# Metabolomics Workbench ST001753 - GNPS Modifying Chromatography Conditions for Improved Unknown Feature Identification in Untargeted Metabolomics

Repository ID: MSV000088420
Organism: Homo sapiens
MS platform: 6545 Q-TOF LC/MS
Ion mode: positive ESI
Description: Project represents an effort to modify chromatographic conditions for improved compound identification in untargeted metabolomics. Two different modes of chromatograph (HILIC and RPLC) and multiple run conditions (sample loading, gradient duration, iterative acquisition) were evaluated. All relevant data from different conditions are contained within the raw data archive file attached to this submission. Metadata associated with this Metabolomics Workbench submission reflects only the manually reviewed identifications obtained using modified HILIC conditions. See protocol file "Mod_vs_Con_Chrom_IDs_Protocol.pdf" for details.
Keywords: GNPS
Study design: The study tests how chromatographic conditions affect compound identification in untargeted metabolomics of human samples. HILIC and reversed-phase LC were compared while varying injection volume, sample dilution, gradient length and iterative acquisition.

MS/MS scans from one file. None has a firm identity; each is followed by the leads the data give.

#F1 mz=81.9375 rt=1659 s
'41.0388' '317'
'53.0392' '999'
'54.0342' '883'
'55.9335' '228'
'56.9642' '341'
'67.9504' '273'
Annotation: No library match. No formula scored well.

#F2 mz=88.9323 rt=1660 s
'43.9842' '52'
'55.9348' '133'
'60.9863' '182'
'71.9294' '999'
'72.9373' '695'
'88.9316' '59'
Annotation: Reads as inorganic or metal-containing ion. Confidence 0.80.

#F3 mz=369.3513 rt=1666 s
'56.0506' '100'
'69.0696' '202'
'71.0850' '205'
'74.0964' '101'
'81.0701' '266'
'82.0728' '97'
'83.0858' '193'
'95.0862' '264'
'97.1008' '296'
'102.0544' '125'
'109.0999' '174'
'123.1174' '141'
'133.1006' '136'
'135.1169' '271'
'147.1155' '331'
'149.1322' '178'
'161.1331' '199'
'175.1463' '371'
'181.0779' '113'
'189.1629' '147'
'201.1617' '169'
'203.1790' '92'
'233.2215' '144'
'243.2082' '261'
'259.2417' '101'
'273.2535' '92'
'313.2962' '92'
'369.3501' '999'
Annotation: The ion is C27H45+. Confidence 0.99.
Structure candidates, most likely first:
Cholesterol, CC(C)CCCC(C)C1CCC2C3CC=C4CC(O)CCC4(C)C3CCC12C as [M+H-H2O]+, p=28%
5alpha-cholest-7-en-3beta-ol, CC(C)CCCC(C)C1CCC2C3=CCC4CC(O)CCC4(C)C3CCC21C as [M+H-H2O]+, p=6%
CC(C)=CCCC(C)C1CCC2C3CC=C4CCCCC4(C)C3CCC12C as [M+H]+, p=5%
Cholesta-3,5-diene, CC(C)CCCC(C)C1CCC2C3CC=C4C=CCCC4(C)C3CCC12C as [M+H]+, p=5%
CC(C)CCCC(C)C1CCC2C3C(CCC12C)C1(C)CCC(O)CC12CC32 as [M+H-H2O]+, p=4%
something else, p=52%
Assigned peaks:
369.3501 C27H45+ (precursor)
259.2417 C19H31+
203.1790 C15H23+
189.1629 C14H21+
161.1331 C12H17+
149.1322 C11H17+
147.1155 C11H15+
135.1169 C10H15+
133.1006 C10H13+
123.1174 C9H15+
97.1008 C7H13+
95.0862 C7H11+
83.0858 C6H11+
81.0701 C6H9+
71.0850 C5H11+
69.0696 C5H9+

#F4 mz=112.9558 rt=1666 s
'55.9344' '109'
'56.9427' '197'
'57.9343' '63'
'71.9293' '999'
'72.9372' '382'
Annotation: Reads as inorganic or metal-containing ion. Confidence 0.80.

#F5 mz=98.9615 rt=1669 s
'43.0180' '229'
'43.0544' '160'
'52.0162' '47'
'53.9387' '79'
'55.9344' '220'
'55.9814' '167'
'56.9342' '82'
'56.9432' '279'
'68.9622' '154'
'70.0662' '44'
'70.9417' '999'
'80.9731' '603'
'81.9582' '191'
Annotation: Reads as inorganic or metal-containing ion. Confidence 0.80.

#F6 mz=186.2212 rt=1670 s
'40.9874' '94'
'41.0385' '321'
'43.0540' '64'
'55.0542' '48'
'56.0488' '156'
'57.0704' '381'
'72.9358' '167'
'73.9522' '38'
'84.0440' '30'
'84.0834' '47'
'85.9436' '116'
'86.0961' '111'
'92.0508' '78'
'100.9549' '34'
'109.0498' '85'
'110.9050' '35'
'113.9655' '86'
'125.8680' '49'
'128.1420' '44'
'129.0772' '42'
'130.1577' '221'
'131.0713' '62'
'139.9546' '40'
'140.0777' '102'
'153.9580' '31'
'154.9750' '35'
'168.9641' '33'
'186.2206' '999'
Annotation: The ion is C12H28N+.

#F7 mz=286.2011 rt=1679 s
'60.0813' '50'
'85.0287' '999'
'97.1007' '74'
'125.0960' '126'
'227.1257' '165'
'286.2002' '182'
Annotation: Tentative composition C15H28NO4+. The call may need more than this one scan. Confidence 0.61.
Assigned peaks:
286.2002 C15H28NO4+ (precursor)
125.0960 C8H13O+
97.1007 C7H13+
85.0287 C4H5O2+
60.0813 C3H10N+

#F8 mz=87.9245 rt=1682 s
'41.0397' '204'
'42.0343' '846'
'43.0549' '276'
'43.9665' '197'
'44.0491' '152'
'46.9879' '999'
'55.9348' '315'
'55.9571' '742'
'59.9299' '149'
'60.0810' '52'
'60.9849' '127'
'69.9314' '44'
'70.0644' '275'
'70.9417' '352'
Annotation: Reads as inorganic or metal-containing ion. Confidence 0.80.

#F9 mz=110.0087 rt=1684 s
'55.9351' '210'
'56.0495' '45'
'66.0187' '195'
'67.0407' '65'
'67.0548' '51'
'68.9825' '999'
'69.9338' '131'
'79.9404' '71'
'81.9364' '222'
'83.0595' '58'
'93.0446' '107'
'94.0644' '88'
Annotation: Reads as inorganic or metal-containing ion. Confidence 0.80.

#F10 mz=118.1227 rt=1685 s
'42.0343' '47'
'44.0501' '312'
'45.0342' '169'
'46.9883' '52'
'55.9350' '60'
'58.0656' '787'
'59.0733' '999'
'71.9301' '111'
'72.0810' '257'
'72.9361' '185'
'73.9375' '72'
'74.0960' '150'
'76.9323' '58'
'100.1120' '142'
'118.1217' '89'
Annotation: [M+H]+ of C6H15NO, probably N,N-Diethylethanolamine, CCN(CC)CCO. Confidence 0.78.
Structure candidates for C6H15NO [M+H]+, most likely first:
N,N-Diethylethanolamine, CCN(CC)CCO, p=78%
something else, p=22%
Assigned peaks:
118.1217 C6H16NO+ (precursor)
100.1120 C6H14N+ (H2O lost)
74.0960 C4H12N+ (C2H4O lost)
72.0810 C4H10N+ (C2H6O lost)
58.0656 C3H8N+ (C3H8O lost)
45.0342 C2H5O+ (C4H11N lost)
44.0501 C2H6N+ (C4H10O lost)
42.0343 C2H4N+ (C4H12O lost)

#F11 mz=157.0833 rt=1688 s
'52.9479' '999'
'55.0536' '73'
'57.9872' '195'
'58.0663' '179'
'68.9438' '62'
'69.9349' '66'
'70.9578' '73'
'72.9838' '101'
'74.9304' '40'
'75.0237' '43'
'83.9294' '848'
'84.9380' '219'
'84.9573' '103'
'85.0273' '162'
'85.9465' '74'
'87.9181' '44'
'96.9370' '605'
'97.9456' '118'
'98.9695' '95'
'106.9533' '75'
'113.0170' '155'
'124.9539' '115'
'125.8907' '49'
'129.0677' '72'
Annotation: Reads as inorganic or metal-containing ion. This scan alone may not settle the call. Confidence 0.78.

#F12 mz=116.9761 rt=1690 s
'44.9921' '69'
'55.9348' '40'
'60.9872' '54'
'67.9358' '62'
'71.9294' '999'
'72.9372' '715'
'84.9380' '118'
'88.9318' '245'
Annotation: Reads as inorganic or metal-containing ion. Confidence 0.80.

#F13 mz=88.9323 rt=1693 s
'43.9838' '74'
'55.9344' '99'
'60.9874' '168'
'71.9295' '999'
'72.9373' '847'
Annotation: Reads as inorganic or metal-containing ion. Confidence 0.80.

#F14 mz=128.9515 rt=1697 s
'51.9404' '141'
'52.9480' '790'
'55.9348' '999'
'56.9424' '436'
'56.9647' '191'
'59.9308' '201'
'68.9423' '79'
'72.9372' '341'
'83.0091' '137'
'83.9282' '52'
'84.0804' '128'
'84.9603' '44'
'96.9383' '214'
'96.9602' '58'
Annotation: Reads as inorganic or metal-containing ion. Confidence 0.80.

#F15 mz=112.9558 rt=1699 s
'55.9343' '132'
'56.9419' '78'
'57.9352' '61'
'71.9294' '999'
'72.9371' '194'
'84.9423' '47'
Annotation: Reads as inorganic or metal-containing ion. Confidence 0.80.

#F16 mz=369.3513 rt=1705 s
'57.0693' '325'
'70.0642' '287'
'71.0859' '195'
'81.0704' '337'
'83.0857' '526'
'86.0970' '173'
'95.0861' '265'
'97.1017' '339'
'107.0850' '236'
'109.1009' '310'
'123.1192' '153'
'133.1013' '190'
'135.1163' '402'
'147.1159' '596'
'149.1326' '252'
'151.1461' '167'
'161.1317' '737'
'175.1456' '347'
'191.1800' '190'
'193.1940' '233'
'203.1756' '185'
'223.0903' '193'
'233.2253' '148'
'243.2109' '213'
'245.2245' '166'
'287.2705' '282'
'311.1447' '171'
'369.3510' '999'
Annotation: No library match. No formula scored well. Low-mass fragments fit 161.1317 C12H17+, 149.1326 C11H17+, 147.1159 C11H15+, 135.1163 C10H15+, 133.1013 C10H13+, 109.1009 C8H13+, 107.0850 C8H11+, 97.1017 C7H13+, 95.0861 C7H11+, 86.0970 C5H12N+, 83.0857 C6H11+, 81.0704 C6H9+, 71.0859 C5H11+, 70.0642 C4H8N+, 57.0693 C4H9+. Often a marker: 86.0970 (leucine or isoleucine immonium), 70.0642 (proline immonium); isomers are possible.

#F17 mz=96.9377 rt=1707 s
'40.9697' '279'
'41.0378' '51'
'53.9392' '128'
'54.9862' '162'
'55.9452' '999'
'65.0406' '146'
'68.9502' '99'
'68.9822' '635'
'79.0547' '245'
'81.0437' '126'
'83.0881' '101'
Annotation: Reads as inorganic or metal-containing ion. Confidence 0.80.

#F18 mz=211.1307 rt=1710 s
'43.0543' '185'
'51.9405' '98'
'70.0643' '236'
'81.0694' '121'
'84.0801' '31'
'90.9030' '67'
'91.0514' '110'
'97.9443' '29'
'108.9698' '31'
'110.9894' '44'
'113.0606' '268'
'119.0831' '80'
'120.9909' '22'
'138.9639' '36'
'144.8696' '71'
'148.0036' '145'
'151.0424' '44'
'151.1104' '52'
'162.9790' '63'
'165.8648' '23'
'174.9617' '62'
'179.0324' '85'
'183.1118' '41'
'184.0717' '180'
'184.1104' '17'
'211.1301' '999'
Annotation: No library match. No formula scored well. Low-mass fragments fit 81.0694 C6H9+, 43.0543 C3H7+.

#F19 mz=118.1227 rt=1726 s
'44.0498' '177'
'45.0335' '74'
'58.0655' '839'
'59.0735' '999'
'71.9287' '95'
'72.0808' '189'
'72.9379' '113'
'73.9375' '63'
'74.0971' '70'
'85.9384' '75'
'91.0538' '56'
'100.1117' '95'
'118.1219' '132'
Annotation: [M+H]+ of C6H15NO, probably N,N-Diethylethanolamine, CCN(CC)CCO. Confidence 0.78.
Structure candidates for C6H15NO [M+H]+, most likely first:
N,N-Diethylethanolamine, CCN(CC)CCO, p=78%
something else, p=22%
Assigned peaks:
118.1219 C6H16NO+ (precursor)
100.1117 C6H14N+ (H2O lost)
74.0971 C4H12N+ (C2H4O lost)
72.0808 C4H10N+ (C2H6O lost)
58.0655 C3H8N+ (C3H8O lost)
45.0335 C2H5O+ (C4H11N lost)
44.0498 C2H6N+ (C4H10O lost)
